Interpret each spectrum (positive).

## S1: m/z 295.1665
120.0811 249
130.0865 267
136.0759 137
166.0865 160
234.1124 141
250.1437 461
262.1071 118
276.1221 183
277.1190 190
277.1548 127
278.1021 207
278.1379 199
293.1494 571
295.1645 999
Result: Ion formula C15H23N2O4+; adduct and structure open. (p = 0.99). It comes off at 3.4 min.
Peak assignments: m/z 295.1645 precursor; m/z 278.1379 C15H20NO4+ loss of NH3; m/z 277.1548 C15H21N2O3+ loss of H2O; m/z 250.1437 C14H20NO3+ loss of CH3NO; m/z 234.1124 C13H16NO3+ loss of C2H7NO; m/z 166.0865 C9H12NO2+ loss of C6H11NO2; m/z 136.0759 C8H10NO+ loss of C7H13NO3; m/z 130.0865 C6H12NO2+ loss of C9H11NO2; m/z 120.0811 C8H10N+ loss of C7H13NO4

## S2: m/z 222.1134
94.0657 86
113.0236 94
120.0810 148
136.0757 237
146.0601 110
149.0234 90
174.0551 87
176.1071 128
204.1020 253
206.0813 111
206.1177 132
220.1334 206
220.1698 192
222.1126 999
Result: Ion C12H16NO3+, likely [M+H]+ of C12H15NO3; structure open. (p = 0.82). It comes off at 3.5 min.
Peak assignments: m/z 222.1126 precursor; m/z 206.0813 C11H12NO3+ loss of CH4; m/z 204.1020 C12H14NO2+ loss of H2O; m/z 176.1071 C11H14NO+ loss of CH2O2; m/z 174.0551 C10H8NO2+ loss of C2H8O; m/z 149.0234 C8H5O3+ loss of C4H11N; m/z 146.0601 C9H8NO+ loss of C3H8O2; m/z 136.0757 C8H10NO+ loss of C4H6O2; m/z 120.0810 C8H10N+ loss of C4H6O3; m/z 113.0236 C5H5O3+ loss of C7H11N; m/z 94.0657 C6H8N+ loss of C6H8O3

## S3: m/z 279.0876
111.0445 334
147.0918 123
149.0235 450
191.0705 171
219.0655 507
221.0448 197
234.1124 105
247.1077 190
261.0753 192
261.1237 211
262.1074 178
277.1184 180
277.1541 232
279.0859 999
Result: Ion C14H15O6+, likely [M+H]+ of C14H14O6; structure open. (p = 0.85). It comes off at 3.5 min.
Peak assignments: m/z 279.0859 precursor; m/z 261.0753 C14H13O5+ loss of H2O; m/z 221.0448 C11H9O5+ loss of C3H6O; m/z 219.0655 C12H11O4+ loss of C2H4O2; m/z 191.0705 C11H11O3+ loss of C3H4O3; m/z 149.0235 C8H5O3+ loss of C6H10O3; m/z 111.0445 C6H7O2+ loss of C8H8O4

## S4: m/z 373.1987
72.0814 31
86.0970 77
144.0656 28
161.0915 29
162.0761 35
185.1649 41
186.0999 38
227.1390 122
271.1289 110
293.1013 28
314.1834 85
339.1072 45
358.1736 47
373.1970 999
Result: Losses from the precursor: C6H10O4 to 227.1390. By mass alone: 144.0656 C6H10NO3+, 86.0970 C5H12N+, 72.0814 C4H10N+. Tentative formulas, best first: C17H29N2O7+ (71% of fragment height). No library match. It comes off at 3.5 min.

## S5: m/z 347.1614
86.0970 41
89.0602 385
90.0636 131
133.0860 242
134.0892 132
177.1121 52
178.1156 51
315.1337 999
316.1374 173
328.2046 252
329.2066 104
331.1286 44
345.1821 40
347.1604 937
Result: Ion C18H23N2O5+, likely [M+H]+ of C18H22N2O5; structure open. (p = 0.83). It comes off at 3.5 min.
Peak assignments: m/z 347.1604 precursor; m/z 331.1286 C17H19N2O5+ loss of CH4; m/z 315.1337 C17H19N2O4+ loss of CH4O; m/z 86.0970 C5H12N+

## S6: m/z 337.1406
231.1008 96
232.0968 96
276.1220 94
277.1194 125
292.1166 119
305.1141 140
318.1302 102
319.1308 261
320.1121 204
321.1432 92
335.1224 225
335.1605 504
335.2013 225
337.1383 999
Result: Ion formula probably C16H21N2O6+. (p = 0.52). It comes off at 3.5 min.
Peak assignments: m/z 337.1383 precursor; m/z 320.1121 C16H18NO6+ loss of NH3; m/z 319.1308 C16H19N2O5+ loss of H2O; m/z 305.1141 C15H17N2O5+ loss of CH4O; m/z 277.1194 C14H17N2O4+ loss of C2H4O2; m/z 276.1220 C15H18NO4+ loss of CH3NO2; m/z 232.0968 C13H14NO3+ loss of C3H7NO3; m/z 231.1008 C14H15O3+ loss of C2H6N2O3

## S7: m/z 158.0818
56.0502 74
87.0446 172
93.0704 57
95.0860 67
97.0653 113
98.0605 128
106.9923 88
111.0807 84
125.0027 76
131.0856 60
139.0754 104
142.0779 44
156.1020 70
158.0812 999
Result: Ion C7H12NO3+, likely [M+H]+ of C7H11NO3; structure open. It comes off at 3.5 min.

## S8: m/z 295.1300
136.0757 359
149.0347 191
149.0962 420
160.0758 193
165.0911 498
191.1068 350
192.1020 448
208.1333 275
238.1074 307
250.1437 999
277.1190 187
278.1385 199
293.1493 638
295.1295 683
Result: Ion C14H19N2O5+, likely [M+H]+ of C14H18N2O5; structure open. (p = 0.78). It comes off at 3.5 min.
Peak assignments: m/z 295.1295 precursor; m/z 277.1190 C14H17N2O4+ loss of H2O; m/z 238.1074 C12H16NO4+ loss of C2H3NO; m/z 208.1333 C12H18NO2+ loss of C2HNO3; m/z 192.1020 C11H14NO2+ loss of C3H5NO3; m/z 191.1068 C12H15O2+ loss of C2H4N2O3; m/z 165.0911 C10H13O2+ loss of C4H6N2O3; m/z 160.0758 C10H10NO+ loss of C4H9NO4; m/z 149.0962 C10H13O+ loss of C4H6N2O4; m/z 149.0347 C7H5N2O2+ loss of C7H14O3; m/z 136.0757 C8H10NO+ loss of C6H9NO4

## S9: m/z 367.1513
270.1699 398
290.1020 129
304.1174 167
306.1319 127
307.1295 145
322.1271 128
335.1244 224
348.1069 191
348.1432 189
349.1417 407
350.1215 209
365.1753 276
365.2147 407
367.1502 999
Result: Ion formula probably C17H23N2O7+. A better scan would help confirm this. (p = 0.77). It comes off at 3.5 min.
Peak assignments: m/z 367.1502 precursor; m/z 349.1417 C17H21N2O6+ loss of H2O; m/z 335.1244 C16H19N2O6+ loss of CH4O; m/z 307.1295 C15H19N2O5+ loss of C2H4O2; m/z 304.1174 C16H18NO5+ loss of CH5NO2; m/z 290.1020 C15H16NO5+ loss of C2H7NO2

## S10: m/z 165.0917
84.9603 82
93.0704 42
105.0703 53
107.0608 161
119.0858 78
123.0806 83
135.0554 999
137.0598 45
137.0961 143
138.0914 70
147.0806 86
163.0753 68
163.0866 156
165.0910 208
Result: Ion C10H13O2+, likely [M+H]+ of C10H12O2; structure open. Some main peaks are unassigned, so the spectrum may be mixed. It comes off at 3.5 min.

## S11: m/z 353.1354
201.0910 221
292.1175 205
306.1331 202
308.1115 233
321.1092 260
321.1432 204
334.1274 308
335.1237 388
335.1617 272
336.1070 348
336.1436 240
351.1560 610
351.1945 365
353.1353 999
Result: Losses from the precursor: NH3 to 336.1070, H2O to 335.1237, CH4O to 321.1092. Formula: undetermined. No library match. It comes off at 3.5 min.

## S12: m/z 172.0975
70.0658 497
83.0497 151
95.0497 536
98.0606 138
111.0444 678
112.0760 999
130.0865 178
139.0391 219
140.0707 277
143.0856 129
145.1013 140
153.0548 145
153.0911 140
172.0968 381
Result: Ion C8H14NO3+, likely [M+H]+ of C8H13NO3; structure open. (p = 0.86). It comes off at 3.5 min.
Peak assignments: m/z 172.0968 precursor; m/z 140.0707 C7H10NO2+ loss of CH4O; m/z 130.0865 C6H12NO2+ loss of C2H2O; m/z 112.0760 C6H10NO+ loss of C2H4O2; m/z 111.0444 C6H7O2+ loss of C2H7NO; m/z 98.0606 C5H8NO+ loss of C3H6O2; m/z 95.0497 C6H7O+ loss of C2H7NO2; m/z 83.0497 C5H7O+ loss of C3H7NO2; m/z 70.0658 C4H8N+ loss of C4H6O3

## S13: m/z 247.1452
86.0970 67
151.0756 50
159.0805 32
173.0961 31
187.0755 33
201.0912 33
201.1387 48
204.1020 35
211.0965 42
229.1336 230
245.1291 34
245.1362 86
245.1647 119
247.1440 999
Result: Ion formula probably C14H19N2O2+. (p = 0.82). It comes off at 3.5 min.
Peak assignments: m/z 247.1440 precursor; m/z 229.1336 C14H17N2O+ loss of H2O; m/z 204.1020 C12H14NO2+ loss of C2H5N; m/z 201.1387 C13H17N2+ loss of CH2O2; m/z 201.0912 C13H13O2+ loss of CH6N2; m/z 187.0755 C12H11O2+ loss of C2H8N2; m/z 173.0961 C12H13O+ loss of C2H6N2O; m/z 159.0805 C11H11O+ loss of C3H8N2O; m/z 151.0756 C9H11O2+ loss of C5H8N2; m/z 86.0970 C5H12N+ loss of C9H7NO2

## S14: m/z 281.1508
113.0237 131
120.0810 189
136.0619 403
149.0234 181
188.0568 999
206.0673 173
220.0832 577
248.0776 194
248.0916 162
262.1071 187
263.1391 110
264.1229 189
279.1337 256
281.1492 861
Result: Ion formula C14H21N2O4+; adduct and structure open. Another ion of the same compound would help confirm this. It comes off at 3.5 min.

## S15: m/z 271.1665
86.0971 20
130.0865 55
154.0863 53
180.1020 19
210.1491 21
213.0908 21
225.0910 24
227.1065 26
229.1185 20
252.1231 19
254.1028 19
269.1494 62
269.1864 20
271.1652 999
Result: Ion formula probably C13H23N2O4+. The call may need more than this one scan. It comes off at 3.6 min.

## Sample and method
Listed for the study as a whole: Synechococcus, environmental samples
Instrument: Q Exactive HF-X
Preparation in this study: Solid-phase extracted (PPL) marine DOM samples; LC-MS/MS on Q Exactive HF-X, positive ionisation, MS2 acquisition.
Method: positive mode, MS2, Q Exactive HF-X
Study: DOM Interlab-LCMS 2021 - lab 18
